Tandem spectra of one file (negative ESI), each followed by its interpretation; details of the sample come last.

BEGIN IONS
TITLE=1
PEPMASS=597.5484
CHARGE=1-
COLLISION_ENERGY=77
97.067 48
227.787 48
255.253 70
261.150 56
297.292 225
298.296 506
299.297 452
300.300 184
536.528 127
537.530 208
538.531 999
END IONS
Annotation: The ion is C36H71N2O4-. What was isolated is the M+2 isotope of that ion. Observed at 0.7 min.

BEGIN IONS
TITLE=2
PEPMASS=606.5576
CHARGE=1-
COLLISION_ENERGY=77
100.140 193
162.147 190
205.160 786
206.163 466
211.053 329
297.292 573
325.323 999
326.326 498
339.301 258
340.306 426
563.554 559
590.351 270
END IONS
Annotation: Precursor loses HNCO to 563.554. Candidate ion formulas, none certain: C37H72N3O3- (score 0.65, explains 58%). The first would be C37H73N3O3 as [M-H]-. Under C37H72N3O3-: main product ions: 563.554 C36H71N2O2-, 339.301 C20H39N2O2-, 325.323 C20H41N2O-, 297.292 C18H37N2O-, 205.160 C14H21O-. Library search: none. Observed at 0.7 min.

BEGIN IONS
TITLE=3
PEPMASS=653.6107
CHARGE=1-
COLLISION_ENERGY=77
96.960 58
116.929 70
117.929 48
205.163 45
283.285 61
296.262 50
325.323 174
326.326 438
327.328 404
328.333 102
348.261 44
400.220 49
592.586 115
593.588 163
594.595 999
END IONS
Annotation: C40H79N2O4-; most likely C38H76N2O2 as [M+CH3COO]-. No structure assigned. What was isolated is the M+2 isotope of that ion. Observed at 0.7 min.

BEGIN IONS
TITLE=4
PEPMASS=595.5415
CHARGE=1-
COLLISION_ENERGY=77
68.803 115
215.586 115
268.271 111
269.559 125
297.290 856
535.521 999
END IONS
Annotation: C36H71N2O4-; most likely C34H68N2O2 as [M+CH3COO]-. No structure assigned. Class: Fatty Acyls. Observed at 1.3 min.
Peak assignments: 297.290: C18H37N2O-; 535.521: C34H67N2O2- (C2H4O2 lost)
Ranked candidates for C34H68N2O2 [M+CH3COO]-: N-[2-(hexadecanoylamino)ethyl]hexadecanamide, CCCCCCCCCCCCCCCC(=O)NCCNC(=O)CCCCCCCCCCCCCCC 0.50; N-[4-(tetradecanoylamino)butyl]hexadecanamide, CCCCCCCCCCCCCCCC(=O)NCCCCNC(=O)CCCCCCCCCCCCC 0.05; not listed 0.45

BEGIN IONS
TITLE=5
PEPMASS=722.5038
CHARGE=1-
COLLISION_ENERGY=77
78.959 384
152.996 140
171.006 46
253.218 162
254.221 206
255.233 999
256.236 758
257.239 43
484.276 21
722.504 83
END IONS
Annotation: The ion is C38H74O10P-. Class: Glycerophospholipids. What was isolated is the M+1 isotope of that ion. Observed at 1.5 min.

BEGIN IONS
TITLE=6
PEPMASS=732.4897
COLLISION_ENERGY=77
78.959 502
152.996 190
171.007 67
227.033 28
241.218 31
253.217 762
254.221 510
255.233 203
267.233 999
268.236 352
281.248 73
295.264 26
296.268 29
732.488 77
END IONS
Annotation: Tentative composition C39H72O10P-. Observed at 1.5 min.

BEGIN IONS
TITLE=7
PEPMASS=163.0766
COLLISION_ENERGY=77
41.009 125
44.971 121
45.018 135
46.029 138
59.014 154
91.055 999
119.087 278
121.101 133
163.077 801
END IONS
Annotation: Tentatively 4-phenylbutyric acid, O=C(O)CCCc1ccccc1 (C10H12O2, [M-H]-). Observed at 1.6 min.
Peak assignments: 59.014: C2H3O2-; 91.055: C7H7- (C3H4O2 lost); 119.087: C9H11- (CO2 lost); 163.077: C10H11O2- (precursor)
Ranked candidates for C10H12O2 [M-H]-: 4-phenylbutyric acid, O=C(O)CCCc1ccccc1 0.61; not listed 0.39

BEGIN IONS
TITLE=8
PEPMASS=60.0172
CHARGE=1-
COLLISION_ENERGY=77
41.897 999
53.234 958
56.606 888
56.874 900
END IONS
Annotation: Tentative composition C2H3O2-. What was isolated is the M+1 isotope of that ion. Observed at 1.6 min.

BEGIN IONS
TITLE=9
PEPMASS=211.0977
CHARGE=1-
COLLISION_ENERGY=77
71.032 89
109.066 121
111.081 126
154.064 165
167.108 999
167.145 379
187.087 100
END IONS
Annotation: Tentative composition C11H15O4-. Observed at 1.8 min.
Peak assignments: 109.066: C7H9O-; 111.081: C7H11O-; 154.064: C8H10O3-•; 167.108: C10H15O2- (CO2 lost)

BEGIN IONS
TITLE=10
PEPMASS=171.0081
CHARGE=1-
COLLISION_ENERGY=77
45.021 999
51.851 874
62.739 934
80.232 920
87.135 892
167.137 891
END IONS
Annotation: The ion is C5H4ClN4O-. Another ion of the same compound would help confirm this. The spectrum may be mixed. Observed at 2.8 min.

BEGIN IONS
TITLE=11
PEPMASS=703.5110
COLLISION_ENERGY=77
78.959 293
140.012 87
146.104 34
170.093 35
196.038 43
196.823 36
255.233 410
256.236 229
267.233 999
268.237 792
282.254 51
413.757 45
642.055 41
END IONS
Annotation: [M-H]- of PE 33:1, C38H74NO8P. What was isolated is the M+1 isotope of that ion. Observed at 3.9 min.

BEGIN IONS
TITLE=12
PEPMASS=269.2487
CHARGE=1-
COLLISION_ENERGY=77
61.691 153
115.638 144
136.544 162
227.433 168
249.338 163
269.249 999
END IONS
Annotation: The ion is C17H33O2-. This scan alone may not settle the call. The spectrum may be mixed. Observed at 4.5 min.

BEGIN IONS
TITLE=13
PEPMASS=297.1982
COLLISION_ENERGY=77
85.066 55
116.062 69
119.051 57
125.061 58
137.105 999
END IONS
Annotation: No confident formula. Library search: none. The spectrum may be mixed. Observed at 5.2 min.

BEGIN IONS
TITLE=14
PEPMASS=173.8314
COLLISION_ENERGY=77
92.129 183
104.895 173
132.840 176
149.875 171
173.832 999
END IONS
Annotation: Reads as inorganic or metal-containing ion. Observed at 6.2 min.

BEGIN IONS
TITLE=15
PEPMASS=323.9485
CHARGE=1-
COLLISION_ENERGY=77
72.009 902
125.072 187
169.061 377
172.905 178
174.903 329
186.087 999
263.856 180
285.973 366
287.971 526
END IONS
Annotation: Precursor loses HCl to 287.971. No confident formula. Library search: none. Observed at 7.6 min.

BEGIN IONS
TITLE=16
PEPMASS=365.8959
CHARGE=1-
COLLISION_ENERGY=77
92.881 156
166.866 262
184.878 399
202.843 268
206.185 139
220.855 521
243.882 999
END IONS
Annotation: Reads as inorganic or metal-containing ion. Observed at 7.6 min.

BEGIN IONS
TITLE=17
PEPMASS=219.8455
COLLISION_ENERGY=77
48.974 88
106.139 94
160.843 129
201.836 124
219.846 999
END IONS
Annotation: Reads as inorganic or metal-containing ion. Observed at 8.0 min.

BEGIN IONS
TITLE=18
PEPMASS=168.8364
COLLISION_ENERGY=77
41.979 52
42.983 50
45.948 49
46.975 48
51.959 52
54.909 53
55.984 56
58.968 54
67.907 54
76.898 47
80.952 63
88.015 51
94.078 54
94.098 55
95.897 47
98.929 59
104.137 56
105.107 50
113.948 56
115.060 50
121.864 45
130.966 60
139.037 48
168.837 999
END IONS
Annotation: Reads as inorganic or metal-containing ion. Observed at 8.4 min.

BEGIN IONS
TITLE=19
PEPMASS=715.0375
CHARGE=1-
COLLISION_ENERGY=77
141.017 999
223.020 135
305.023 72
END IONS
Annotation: Probably not a sample metabolite as such: salt cluster ion, C18H27O18Na8-. Observed at 9.0 min.

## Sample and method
Organism: Escherichia coli
Acquired on: Thermo Orbitrap Exploris 240
Preparation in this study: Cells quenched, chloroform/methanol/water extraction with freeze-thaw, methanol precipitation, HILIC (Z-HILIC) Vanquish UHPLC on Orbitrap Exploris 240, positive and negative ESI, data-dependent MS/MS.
Strain: clinical isolate
Dose: 4x MIC
Material: bacterial cell pellet
Time: 2 h
Run details: sample source: E coli bacteria medium supernatant
Title: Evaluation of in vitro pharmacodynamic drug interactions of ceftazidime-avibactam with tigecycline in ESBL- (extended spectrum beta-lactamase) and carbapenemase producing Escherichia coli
